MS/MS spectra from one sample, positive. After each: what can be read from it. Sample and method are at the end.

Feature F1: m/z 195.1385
• mz[81.0700] = 5005 C6H9+
• mz[85.0649] = 3577 C5H9O+
• mz[89.0597] = 5264
• mz[93.0699] = 3538 C7H9+
• mz[107.0856] = 5073 C8H11+
• mz[133.1015] = 3215 C10H13+
• mz[135.1171] = 10000 C10H15+
• mz[159.1169] = 3989 C12H15+
• mz[177.1277] = 4937 C12H17O+
• mz[195.1385] = 3267 precursor
ID: C12H19O2+; most likely C12H18O2 as [M+H]+. No structure assigned. It comes off at 2.5 min.

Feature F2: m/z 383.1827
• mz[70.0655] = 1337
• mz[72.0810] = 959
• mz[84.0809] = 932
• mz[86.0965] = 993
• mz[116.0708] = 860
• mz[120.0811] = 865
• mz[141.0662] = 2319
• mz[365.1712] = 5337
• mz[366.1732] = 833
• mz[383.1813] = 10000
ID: Low-mass fragments fit 141.0662 C6H9N2O2+, 120.0811 C8H10N+, 116.0708 C5H10NO2+, 86.0965 C5H12N+, 84.0809 C5H10N+, 72.0810 C4H10N+, 70.0655 C4H8N+. Possible markers: 120.0811 (phenylalanine immonium), 86.0965 (leucine or isoleucine immonium), 84.0809 (lysine or pipecolate immonium). Candidate ion formulas, none certain: C19H31N2O2S2+ (91% of fragment height). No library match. It comes off at 2.6 min.

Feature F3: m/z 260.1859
• mz[99.0441] = 2776 C5H7O2+
• mz[125.0963] = 3887 C8H13O+
• mz[143.1069] = 4844 C8H15O2+
• mz[149.0962] = 2854 C10H13O+
• mz[167.1067] = 8047 C10H15O2+
• mz[179.1068] = 3398 C11H15O2+
• mz[183.1019] = 4307 C10H15O3+
• mz[207.1018] = 10000
• mz[207.1382] = 3118 C13H19O2+
• mz[243.1227] = 6650
ID: C13H26NO4+; most likely C13H22O4 as [M+NH4]+. No structure assigned. It comes off at 2.7 min.

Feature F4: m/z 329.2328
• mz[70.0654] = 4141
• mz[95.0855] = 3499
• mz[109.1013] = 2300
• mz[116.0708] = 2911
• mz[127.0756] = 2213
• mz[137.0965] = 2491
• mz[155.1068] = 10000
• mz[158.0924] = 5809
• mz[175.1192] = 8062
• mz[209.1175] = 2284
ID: Low-mass fragments fit 155.1068 C9H15O2+, 137.0965 C9H13O+, 127.0756 C7H11O2+, 116.0708 C5H10NO2+, 109.1013 C8H13+, 95.0855 C7H11+, 70.0654 C4H8N+. Possible markers: 70.0654 (proline immonium). Formula: undetermined. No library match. It comes off at 2.8 min.

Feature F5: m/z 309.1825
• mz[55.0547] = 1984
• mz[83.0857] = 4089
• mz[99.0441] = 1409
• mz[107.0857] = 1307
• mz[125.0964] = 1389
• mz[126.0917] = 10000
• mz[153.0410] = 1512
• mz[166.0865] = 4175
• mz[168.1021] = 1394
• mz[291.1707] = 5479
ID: Low-mass fragments fit 166.0865 C9H12NO2+, 126.0917 C7H12NO+, 125.0964 C8H13O+, 107.0857 C8H11+, 99.0441 C5H7O2+, 83.0857 C6H11+, 55.0547 C4H7+. Formula: undetermined. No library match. It comes off at 3.0 min.

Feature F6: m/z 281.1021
• mz[99.0441] = 2588 C5H7O2+
• mz[111.0681] = 4570
• mz[112.0758] = 8232
• mz[135.0808] = 2375 C9H11O+
• mz[179.0705] = 8989 C10H11O3+
• mz[191.0706] = 2837 C11H11O3+
• mz[203.1071] = 10000 C13H15O2+
• mz[221.0810] = 8267 C12H13O4+
• mz[239.0914] = 3884 C12H15O5+
• mz[263.1279] = 2201
ID: Ion formula probably C14H17O6+. It comes off at 3.3 min.

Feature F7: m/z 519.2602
• mz[67.0546] = 1114 C5H7+
• mz[95.0129] = 657 C5H3O2+
• mz[95.0492] = 10000 C6H7O+
• mz[121.0651] = 762 C8H9O+
• mz[137.0602] = 815 C8H9O2+
• mz[157.1013] = 798 C12H13+
• mz[169.1013] = 1017 C13H13+
• mz[183.1172] = 699 C14H15+
• mz[307.2054] = 708 C22H27O+
• mz[353.2108] = 866 C23H29O3+
ID: Ion formula probably C28H39O9+. This ion alone may not settle the call. It comes off at 3.9 min.

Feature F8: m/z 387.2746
• mz[81.0700] = 5205 C6H9+
• mz[89.0597] = 6895
• mz[93.0700] = 4670 C7H9+
• mz[95.0855] = 3955 C7H11+
• mz[107.0856] = 6250 C8H11+
• mz[109.1013] = 4651 C8H13+
• mz[133.0862] = 4307
• mz[183.1020] = 5513 C10H15O3+
• mz[277.2162] = 8311 C18H29O2+
• mz[295.2267] = 10000 C18H31O3+
ID: C21H39O6+; most likely C21H38O6 as [M+H]+. No structure assigned. A better scan would help confirm this. It comes off at 4.0 min.

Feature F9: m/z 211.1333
• mz[67.0546] = 1277 C5H7+
• mz[81.0336] = 989 C5H5O+
• mz[81.0700] = 2007 C6H9+
• mz[83.0857] = 1285 C6H11+
• mz[93.0699] = 1316 C7H9+
• mz[95.0856] = 1681 C7H11+
• mz[105.0336] = 5654 C7H5O+
• mz[133.1015] = 1306 C10H13+
• mz[149.0599] = 10000 C9H9O2+
• mz[150.0632] = 1114
ID: C12H19O3+; most likely C12H18O3 as [M+H]+. No structure assigned. It comes off at 4.1 min.

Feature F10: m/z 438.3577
• mz[57.0703] = 656 C4H9+
• mz[62.0604] = 1841
• mz[71.0858] = 561 C5H11+
• mz[81.0700] = 671 C6H9+
• mz[95.0857] = 627 C7H11+
• mz[151.0756] = 803 C9H11O2+
• mz[155.0104] = 633
• mz[191.1065] = 714 C12H15O2+
• mz[268.2627] = 834
• mz[299.2580] = 10000 C18H35O3+
ID: Ion formula probably C26H48NO4+. A better scan would help confirm this. It comes off at 5.0 min.

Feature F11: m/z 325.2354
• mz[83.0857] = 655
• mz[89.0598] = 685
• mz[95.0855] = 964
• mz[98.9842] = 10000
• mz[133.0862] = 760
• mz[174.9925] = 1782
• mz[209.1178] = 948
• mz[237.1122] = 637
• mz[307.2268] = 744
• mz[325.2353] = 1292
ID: Low-mass fragments fit 133.0862 C6H13O3+, 95.0855 C7H11+, 89.0598 C4H9O2+, 83.0857 C6H11+. Formula: undetermined. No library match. It comes off at 5.3 min.

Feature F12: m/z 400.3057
• mz[57.0704] = 4294 C4H9+
• mz[89.0597] = 5469
• mz[121.0650] = 5776 C8H9O+
• mz[133.0863] = 2020
• mz[137.0601] = 1556 C8H9O2+
• mz[149.0964] = 1927 C10H13O+
• mz[165.0912] = 3528 C10H13O2+
• mz[271.1541] = 10000 C14H23O5+
• mz[272.1575] = 1714
• mz[383.2796] = 846 C22H39O5+
ID: Likely Triton X-45(n=4), CC(C)(C)CC(C)(C)c1ccc(OCCOCCOCCOCCO)cc1 (C22H38O5, [M+NH4]+). Likely class: Benzene and substituted derivatives. It comes off at 5.5 min.
Chance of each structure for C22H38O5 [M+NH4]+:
Triton X-45(n=4), CC(C)(C)CC(C)(C)c1ccc(OCCOCCOCCOCCO)cc1 77%
none of these 23%

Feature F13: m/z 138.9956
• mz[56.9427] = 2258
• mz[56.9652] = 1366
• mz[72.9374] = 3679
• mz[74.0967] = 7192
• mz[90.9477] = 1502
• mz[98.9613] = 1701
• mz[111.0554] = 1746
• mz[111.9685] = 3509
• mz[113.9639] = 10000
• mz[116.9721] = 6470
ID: Reads as inorganic or metal-containing ion. It comes off at 5.6 min.

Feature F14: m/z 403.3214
• mz[57.0704] = 5396 C4H9+
• mz[67.0545] = 859 C5H7+
• mz[71.0858] = 4263 C5H11+
• mz[85.1012] = 2357 C6H13+
• mz[87.0441] = 897 C4H7O2+
• mz[89.0597] = 6929
• mz[123.0442] = 1981 C7H7O2+
• mz[133.0862] = 4441
• mz[149.0963] = 10000 C10H13O+
• mz[150.0996] = 1350
ID: Ion formula probably C26H43O3+. It comes off at 5.8 min.
Chance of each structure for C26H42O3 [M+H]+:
CC(=O)Oc1c(C)c(C)c2c(c1C)CCC(C)(CCCC(C)CCCC(C)C)O2 12%
Cc1cc(C)c2c(c1C)OC(C)(CCCC(C)CCCC(C)CCC(=O)O)CC2 (in silico) 9%
none of these 79%

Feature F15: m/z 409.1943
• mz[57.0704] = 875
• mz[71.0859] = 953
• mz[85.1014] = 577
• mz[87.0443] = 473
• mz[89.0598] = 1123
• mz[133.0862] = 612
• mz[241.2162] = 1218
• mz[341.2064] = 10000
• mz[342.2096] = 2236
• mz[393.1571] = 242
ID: Low-mass fragments fit 133.0862 C6H13O3+, 89.0598 C4H9O2+, 85.1014 C6H13+, 71.0859 C5H11+, 57.0704 C4H9+. Candidate ion formulas, none certain: C18H30N2NaO7+ (70% of fragment height). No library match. It comes off at 5.9 min.

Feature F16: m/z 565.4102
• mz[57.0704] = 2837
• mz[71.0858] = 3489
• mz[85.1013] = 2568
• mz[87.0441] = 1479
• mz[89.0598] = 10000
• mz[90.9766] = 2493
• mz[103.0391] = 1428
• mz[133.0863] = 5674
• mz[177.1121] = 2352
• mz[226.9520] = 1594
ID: Candidate ion formulas, none certain: C33H57O7+ (69% of fragment height). The first would be C33H56O7 as [M+H]+. Assuming C33H57O7+: main product ions: 103.0391 C4H7O3+, 87.0441 C4H7O2+, 85.1013 C6H13+, 71.0858 C5H11+, 57.0704 C4H9+. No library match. It comes off at 5.9 min.

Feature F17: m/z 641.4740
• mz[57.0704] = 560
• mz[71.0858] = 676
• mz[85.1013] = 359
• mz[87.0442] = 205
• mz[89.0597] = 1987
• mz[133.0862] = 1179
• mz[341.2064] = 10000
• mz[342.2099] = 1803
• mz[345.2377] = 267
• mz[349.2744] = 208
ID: Low-mass fragments fit 133.0862 C6H13O3+, 89.0597 C4H9O2+, 71.0858 C5H11+, 57.0704 C4H9+. Possible markers: 89.0597 (polyethylene glycol unit). Formula: undetermined. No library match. It comes off at 6.0 min.

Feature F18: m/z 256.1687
• mz[80.9479] = 427
• mz[89.0598] = 1575
• mz[91.8896] = 349
• mz[111.0441] = 258
• mz[120.9875] = 448
• mz[133.0863] = 773
• mz[167.0857] = 10000 C13H11+
• mz[168.0889] = 1445
• mz[239.1492] = 606
ID: Ion formula probably C17H22NO+. A better scan would help confirm this. It comes off at 6.5 min.

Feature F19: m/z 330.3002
• mz[57.0705] = 2139 C4H9+
• mz[81.0700] = 3833 C6H9+
• mz[83.0857] = 3203 C6H11+
• mz[95.0858] = 1885 C7H11+
• mz[97.1014] = 1809 C7H13+
• mz[109.1014] = 1796 C8H13+
• mz[141.1279] = 2632 C9H17O+
• mz[149.0599] = 10000
• mz[263.2374] = 1714 C18H31O+
• mz[299.2583] = 5327 C18H35O3+
ID: The ion is C19H40NO3+. Likely class: Fatty Acyls. It comes off at 6.9 min.

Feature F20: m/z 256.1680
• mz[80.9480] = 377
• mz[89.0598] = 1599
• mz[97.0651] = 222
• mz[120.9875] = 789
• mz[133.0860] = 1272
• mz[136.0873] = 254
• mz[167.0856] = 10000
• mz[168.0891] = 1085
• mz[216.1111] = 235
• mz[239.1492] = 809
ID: Candidate ion formulas, none certain: C10H27NO4P+ (46% of fragment height). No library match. It comes off at 7.2 min.

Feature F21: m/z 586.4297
• mz[57.0340] = 445 C3H5O+
• mz[59.0496] = 1771 C3H7O+
• mz[87.0440] = 588 C4H7O2+
• mz[105.0337] = 616 C7H5O+
• mz[105.0698] = 560 C8H9+
• mz[115.0756] = 721 C6H11O2+
• mz[149.0598] = 10000 C9H9O2+
• mz[150.0629] = 551
• mz[165.0909] = 2115 C10H13O2+
• mz[166.0944] = 1007
ID: [M+NH4]+ of C32H56O8; a weak lead is CCCCCCCCCCCCCOCCOCCOCCOCCOCCOCCOC(=O)c1ccccc1 or something close to it. Likely class: Benzene and substituted derivatives. It comes off at 7.2 min.
Chance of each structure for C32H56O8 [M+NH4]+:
CCCCCCCCCCCCCOCCOCCOCCOCCOCCOCCOC(=O)c1ccccc1 53%
none of these 47%

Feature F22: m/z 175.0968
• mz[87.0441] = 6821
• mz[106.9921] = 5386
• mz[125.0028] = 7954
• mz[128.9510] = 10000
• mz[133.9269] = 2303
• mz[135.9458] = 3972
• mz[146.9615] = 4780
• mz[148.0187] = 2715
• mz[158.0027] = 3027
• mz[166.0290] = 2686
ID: Ion formula probably C8H15O4+. The call may need more than this one scan. Much of the strong signal is not assigned to this ion. It comes off at 8.6 min.

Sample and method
Sample origin: Homo sapiens
Instrument: Q Exactive
Study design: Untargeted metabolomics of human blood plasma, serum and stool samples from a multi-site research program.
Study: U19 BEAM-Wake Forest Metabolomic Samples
